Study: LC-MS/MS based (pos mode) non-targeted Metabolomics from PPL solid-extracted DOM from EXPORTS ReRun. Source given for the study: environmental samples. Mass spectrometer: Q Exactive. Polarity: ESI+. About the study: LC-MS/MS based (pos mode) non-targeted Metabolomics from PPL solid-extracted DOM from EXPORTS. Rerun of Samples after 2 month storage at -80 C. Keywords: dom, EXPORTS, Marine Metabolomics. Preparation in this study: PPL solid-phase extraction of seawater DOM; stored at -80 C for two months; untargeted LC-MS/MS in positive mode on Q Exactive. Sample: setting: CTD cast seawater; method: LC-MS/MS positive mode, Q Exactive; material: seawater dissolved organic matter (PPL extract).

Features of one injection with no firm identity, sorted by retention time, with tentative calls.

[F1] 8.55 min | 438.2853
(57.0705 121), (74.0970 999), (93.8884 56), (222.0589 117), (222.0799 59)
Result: Ion formula probably C24H40NO6+. (p = 0.52)

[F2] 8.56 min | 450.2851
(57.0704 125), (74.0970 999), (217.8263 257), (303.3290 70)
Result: Ion formula probably C25H40NO6+. This scan alone may not settle the call. (p = 0.70)

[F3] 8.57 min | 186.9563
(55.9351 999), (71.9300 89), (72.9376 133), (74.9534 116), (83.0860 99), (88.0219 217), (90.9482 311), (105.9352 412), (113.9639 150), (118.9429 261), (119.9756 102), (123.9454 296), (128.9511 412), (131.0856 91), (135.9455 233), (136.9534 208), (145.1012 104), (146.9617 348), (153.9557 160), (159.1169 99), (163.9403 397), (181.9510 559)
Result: Likely inorganic or metal-containing ion. (p = 0.80)
